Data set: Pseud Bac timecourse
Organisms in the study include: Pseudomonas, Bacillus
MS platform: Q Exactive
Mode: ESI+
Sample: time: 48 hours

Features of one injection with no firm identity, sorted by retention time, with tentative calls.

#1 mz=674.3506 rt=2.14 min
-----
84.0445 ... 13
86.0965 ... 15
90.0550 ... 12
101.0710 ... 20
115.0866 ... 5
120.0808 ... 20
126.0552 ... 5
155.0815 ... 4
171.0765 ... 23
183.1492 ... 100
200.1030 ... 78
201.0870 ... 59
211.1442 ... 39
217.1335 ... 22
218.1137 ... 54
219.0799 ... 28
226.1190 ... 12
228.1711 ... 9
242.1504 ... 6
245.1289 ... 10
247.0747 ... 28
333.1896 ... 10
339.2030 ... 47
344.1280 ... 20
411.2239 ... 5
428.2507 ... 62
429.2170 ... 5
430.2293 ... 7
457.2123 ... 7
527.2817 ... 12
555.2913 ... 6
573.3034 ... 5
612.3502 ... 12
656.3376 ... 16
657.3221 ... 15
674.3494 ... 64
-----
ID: Tentatively CC(C)C(NC(=O)C(CO)NC(=O)C(CCC(N)=O)NC(=O)C1CCCN1C(=O)C1CCCN1C(=O)C(N)Cc1ccccc1)C(=O)O or a related isomer (C32H47N7O9, [M+H]+). Likely class: Polypeptides. This scan alone may not settle the call.
Ranked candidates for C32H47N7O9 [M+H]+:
CC(C)C(NC(=O)C(CO)NC(=O)C(CCC(N)=O)NC(=O)C1CCCN1C(=O)C1CCCN1C(=O)C(N)Cc1ccccc1)C(=O)O (65%)
not listed (35%)

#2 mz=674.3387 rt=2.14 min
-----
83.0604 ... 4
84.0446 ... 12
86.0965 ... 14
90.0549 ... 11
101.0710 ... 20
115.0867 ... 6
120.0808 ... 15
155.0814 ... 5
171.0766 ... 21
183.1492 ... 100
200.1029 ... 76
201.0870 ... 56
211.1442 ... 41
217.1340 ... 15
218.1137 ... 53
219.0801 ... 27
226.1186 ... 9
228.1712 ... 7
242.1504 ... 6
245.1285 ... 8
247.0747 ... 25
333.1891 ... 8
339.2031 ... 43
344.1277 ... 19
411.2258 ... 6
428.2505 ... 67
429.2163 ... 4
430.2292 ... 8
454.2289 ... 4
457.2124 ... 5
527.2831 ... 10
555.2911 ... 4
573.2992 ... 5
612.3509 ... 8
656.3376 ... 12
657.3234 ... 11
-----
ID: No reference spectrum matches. Formula: undetermined. Low-mass fragments fit 171.0766 C7H11N2O3+, 120.0808 C8H10N+, 101.0710 C4H9N2O+.

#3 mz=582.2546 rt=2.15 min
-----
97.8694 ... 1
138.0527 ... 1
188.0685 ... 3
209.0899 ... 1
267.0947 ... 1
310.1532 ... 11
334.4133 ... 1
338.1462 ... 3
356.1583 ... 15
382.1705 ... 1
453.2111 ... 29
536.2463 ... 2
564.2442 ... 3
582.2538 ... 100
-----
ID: Likely CC(N)C(=O)N1CCCC1C(=O)NC(Cc1ccccc1)C(=O)N1CCCC1C(=O)NC(CCC(=O)O)C(=O)O or a close isomer (C27H37N5O8, [M+Na]+).
Ranked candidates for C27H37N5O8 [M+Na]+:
CC(N)C(=O)N1CCCC1C(=O)NC(Cc1ccccc1)C(=O)N1CCCC1C(=O)NC(CCC(=O)O)C(=O)O (74%)
not listed (26%)

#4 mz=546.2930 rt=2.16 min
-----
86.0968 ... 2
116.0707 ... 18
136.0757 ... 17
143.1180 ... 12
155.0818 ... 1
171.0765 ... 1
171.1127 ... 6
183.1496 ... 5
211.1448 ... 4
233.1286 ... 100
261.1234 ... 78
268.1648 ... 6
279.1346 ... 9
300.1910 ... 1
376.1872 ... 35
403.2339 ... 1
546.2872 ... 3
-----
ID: Tentatively CC(N)C(=O)NC(C(=O)N1CCCC1C(=O)NC(Cc1ccc(O)cc1)C(=O)N1CCCC1C(=O)O)C(C)C or a related isomer (C27H39N5O7, [M+H]+).
Ranked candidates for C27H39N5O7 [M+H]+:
CC(N)C(=O)NC(C(=O)N1CCCC1C(=O)NC(Cc1ccc(O)cc1)C(=O)N1CCCC1C(=O)O)C(C)C (63%)
not listed (37%)

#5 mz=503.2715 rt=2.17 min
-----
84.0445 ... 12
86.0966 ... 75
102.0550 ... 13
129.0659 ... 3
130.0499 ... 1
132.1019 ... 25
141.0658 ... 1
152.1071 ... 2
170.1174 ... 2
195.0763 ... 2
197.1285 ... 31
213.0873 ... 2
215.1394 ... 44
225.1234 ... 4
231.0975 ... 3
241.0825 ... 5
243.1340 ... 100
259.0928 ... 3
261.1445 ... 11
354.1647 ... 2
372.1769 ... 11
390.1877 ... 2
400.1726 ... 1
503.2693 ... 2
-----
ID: Tentatively CC(C)CC(N)C(=O)NC(CCC(=O)O)C(=O)NC(CCC(=O)O)C(=O)NC(CC(C)C)C(=O)O or a related isomer (C22H38N4O9, [M+H]+).
Ranked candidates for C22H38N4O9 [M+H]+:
CC(C)CC(N)C(=O)NC(CCC(=O)O)C(=O)NC(CCC(=O)O)C(=O)NC(CC(C)C)C(=O)O (34%)
not listed (66%)

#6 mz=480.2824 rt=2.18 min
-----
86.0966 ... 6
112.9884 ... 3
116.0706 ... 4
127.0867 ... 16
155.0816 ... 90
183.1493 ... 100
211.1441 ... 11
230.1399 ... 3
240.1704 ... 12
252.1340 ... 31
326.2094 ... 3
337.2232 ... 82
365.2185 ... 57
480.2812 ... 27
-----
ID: Tentatively CCC(C)C(NC(=O)C1CCCN1C(=O)CNC(=O)C1CCCN1)C(=O)N1CCCC1C(=O)O or a related isomer (C23H37N5O6, [M+H]+).
Ranked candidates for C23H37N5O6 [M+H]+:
CCC(C)C(NC(=O)C1CCCN1C(=O)CNC(=O)C1CCCN1)C(=O)N1CCCC1C(=O)O (57%)
CC(C)CC(NC(=O)C1CCCN1C(=O)CNC(=O)C1CCCN1)C(=O)N1CCCC1C(=O)O (in silico) (3%)
not listed (40%)

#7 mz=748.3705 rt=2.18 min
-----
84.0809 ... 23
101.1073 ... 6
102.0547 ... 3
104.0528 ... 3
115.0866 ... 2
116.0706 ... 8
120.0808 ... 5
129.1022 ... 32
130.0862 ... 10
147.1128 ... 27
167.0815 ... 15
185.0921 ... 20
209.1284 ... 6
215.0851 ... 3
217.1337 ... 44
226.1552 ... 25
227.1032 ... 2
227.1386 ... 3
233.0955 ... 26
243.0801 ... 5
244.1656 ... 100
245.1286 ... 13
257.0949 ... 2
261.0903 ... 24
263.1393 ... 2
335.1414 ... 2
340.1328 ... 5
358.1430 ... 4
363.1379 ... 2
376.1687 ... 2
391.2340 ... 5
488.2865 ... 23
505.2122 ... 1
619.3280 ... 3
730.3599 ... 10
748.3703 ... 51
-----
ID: Likely CSCCC(NC(=O)C(N)CCC(=O)O)C(=O)N1CCCC1C(=O)NC(Cc1ccccc1)C(=O)N1CCCC1C(=O)NC(CCCCN)C(=O)O or a close isomer (C35H53N7O9S, [M+H]+).
Ranked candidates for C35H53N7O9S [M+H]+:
CSCCC(NC(=O)C(N)CCC(=O)O)C(=O)N1CCCC1C(=O)NC(Cc1ccccc1)C(=O)N1CCCC1C(=O)NC(CCCCN)C(=O)O (78%)
not listed (22%)

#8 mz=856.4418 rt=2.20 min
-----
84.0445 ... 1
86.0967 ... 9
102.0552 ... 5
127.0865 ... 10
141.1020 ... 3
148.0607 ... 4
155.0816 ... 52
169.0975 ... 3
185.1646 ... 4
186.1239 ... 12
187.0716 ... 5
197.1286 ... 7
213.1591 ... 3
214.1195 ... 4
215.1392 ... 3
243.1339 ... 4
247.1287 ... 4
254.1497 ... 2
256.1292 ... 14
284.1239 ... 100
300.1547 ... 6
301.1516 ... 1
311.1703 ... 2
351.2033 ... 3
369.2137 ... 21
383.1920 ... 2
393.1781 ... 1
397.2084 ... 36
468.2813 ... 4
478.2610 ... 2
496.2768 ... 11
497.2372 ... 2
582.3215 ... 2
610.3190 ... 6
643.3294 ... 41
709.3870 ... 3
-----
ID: Likely formula C37H61N9O14 ([M+H]+, ion C37H62N9O14+). Likely class: Carboxylic acids and derivatives.

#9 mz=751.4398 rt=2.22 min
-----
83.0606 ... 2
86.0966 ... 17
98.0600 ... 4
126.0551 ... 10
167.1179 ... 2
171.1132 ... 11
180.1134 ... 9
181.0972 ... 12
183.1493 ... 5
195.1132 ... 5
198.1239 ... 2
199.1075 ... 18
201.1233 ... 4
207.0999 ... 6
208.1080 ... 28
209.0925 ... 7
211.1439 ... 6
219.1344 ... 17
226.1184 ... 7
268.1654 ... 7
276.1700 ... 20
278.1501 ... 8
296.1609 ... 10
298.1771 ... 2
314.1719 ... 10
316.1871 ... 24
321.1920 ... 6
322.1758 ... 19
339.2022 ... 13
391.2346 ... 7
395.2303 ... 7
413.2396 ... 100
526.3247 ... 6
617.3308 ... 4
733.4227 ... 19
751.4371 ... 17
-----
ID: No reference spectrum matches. Formula: undetermined. Low-mass fragments fit 171.1132 C8H15N2O2+, 126.0551 C6H8NO2+, 86.0966 C5H12N+. Often a marker: 86.0966 (leucine or isoleucine immonium); isomers are possible.

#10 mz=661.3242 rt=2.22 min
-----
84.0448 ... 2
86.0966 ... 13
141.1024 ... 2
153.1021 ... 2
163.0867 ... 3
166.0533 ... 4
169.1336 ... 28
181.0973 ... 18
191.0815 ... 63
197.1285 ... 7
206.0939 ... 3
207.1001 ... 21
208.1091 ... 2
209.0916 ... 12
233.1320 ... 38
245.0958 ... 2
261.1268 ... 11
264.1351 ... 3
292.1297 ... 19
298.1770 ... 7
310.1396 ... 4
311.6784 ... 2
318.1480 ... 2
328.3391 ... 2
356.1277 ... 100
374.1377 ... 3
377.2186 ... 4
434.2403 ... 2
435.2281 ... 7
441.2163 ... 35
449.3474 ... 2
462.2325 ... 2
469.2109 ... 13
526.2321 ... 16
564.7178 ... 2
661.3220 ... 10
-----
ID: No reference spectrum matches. Formula: undetermined. Low-mass fragments fit 169.1336 C9H17N2O+, 86.0966 C5H12N+.

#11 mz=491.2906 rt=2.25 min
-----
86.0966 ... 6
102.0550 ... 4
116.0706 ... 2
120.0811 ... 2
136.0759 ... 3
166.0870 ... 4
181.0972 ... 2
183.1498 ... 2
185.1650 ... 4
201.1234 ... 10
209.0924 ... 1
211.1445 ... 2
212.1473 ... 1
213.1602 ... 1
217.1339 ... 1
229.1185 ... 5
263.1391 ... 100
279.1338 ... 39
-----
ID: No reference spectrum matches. Tentative formulas, best first: C30H39N2O4+ 0.72. The first would be C30H38N2O4 as [M+H]+. Low-mass fragments fit 86.0966 C5H12N+.

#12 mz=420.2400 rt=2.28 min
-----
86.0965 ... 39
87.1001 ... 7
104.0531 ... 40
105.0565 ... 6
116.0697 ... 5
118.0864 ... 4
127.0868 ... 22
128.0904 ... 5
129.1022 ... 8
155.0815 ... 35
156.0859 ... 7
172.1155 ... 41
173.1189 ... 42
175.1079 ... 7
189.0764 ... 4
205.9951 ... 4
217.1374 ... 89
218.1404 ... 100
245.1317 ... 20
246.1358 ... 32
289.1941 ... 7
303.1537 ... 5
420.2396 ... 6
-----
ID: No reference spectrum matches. Formula: undetermined. Low-mass fragments fit 127.0868 C6H11N2O+, 86.0965 C5H12N+. Often a marker: 86.0965 (leucine or isoleucine immonium); isomers are possible.

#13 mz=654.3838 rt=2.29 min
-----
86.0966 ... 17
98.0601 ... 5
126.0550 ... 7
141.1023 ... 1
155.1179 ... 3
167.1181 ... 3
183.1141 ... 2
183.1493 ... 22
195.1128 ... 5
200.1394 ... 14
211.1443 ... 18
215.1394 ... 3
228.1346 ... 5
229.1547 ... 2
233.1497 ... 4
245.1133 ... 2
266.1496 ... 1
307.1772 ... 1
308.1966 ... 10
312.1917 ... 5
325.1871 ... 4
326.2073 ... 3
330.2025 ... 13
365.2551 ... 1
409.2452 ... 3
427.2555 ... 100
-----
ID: Tentatively CCC(C)C(NC(=O)C(N)CC(N)=O)C(=O)N1CCCC1C(=O)N1CCCC1C(=O)NC(CC(C)C)C(=O)NC(C(=O)O)C(C)O or a related isomer (C30H51N7O9, [M+H]+).
Ranked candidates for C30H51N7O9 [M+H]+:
CCC(C)C(NC(=O)C(N)CC(N)=O)C(=O)N1CCCC1C(=O)N1CCCC1C(=O)NC(CC(C)C)C(=O)NC(C(=O)O)C(C)O (51%)
CC(C)CC(NC(=O)C1CCCN1C(=O)C1CCCN1C(=O)C(CC(C)C)NC(=O)C(N)CC(N)=O)C(=O)NC(C(=O)O)C(C)O (6%)
CCC(C)C(NC(=O)C1CCCN1C(=O)C1CCCN1C(=O)C(NC(=O)C(N)CC(N)=O)C(C)CC)C(=O)NC(C(=O)O)C(C)O (in silico) (3%)
not listed (40%)

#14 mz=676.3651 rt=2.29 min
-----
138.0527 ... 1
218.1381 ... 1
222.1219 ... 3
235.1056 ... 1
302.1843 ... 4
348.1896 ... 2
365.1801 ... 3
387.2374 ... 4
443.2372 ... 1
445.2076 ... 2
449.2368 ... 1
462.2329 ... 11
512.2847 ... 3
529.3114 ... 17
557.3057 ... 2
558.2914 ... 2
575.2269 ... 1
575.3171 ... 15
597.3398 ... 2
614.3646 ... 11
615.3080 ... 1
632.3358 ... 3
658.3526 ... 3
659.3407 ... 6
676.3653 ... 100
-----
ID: Tentatively CCC(C)C(NC(=O)C(N)CC(N)=O)C(=O)N1CCCC1C(=O)N1CCCC1C(=O)NC(CC(C)C)C(=O)NC(C(=O)O)C(C)O or a related isomer (C30H51N7O9, [M+Na]+).
Ranked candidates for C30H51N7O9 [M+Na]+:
CCC(C)C(NC(=O)C(N)CC(N)=O)C(=O)N1CCCC1C(=O)N1CCCC1C(=O)NC(CC(C)C)C(=O)NC(C(=O)O)C(C)O (53%)
CC(C)CC(NC(=O)C1CCCN1C(=O)C1CCCN1C(=O)C(CC(C)C)NC(=O)C(N)CC(N)=O)C(=O)NC(C(=O)O)C(C)O (7%)
not listed (40%)

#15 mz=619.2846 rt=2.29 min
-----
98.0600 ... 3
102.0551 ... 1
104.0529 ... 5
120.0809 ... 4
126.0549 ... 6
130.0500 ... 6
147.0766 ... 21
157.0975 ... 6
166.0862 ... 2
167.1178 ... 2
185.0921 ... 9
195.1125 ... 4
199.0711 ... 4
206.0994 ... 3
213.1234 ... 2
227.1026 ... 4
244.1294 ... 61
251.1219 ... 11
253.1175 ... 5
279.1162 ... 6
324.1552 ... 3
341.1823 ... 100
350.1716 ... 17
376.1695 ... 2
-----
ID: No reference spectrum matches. Formula: undetermined. Low-mass fragments fit 157.0975 C7H13N2O2+, 147.0766 C5H11N2O3+, 130.0500 C5H8NO3+.

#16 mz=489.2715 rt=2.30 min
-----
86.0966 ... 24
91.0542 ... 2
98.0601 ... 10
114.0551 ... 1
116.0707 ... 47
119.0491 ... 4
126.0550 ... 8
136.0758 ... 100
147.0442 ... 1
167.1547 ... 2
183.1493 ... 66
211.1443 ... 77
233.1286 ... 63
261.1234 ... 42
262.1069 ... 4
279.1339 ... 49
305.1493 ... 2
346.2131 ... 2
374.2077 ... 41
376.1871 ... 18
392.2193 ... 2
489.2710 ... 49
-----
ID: Tentatively CC(C)CC(N)C(=O)N1CCCC1C(=O)NC(Cc1ccc(O)cc1)C(=O)N1CCCC1C(=O)O or a related isomer (C25H36N4O6, [M+H]+).
Ranked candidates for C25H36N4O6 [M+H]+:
CC(C)CC(N)C(=O)N1CCCC1C(=O)NC(Cc1ccc(O)cc1)C(=O)N1CCCC1C(=O)O (34%)
CCC(C)C(N)C(=O)N1CCCC1C(=O)NC(Cc1ccc(O)cc1)C(=O)N1CCCC1C(=O)O (in silico) (6%)
not listed (60%)
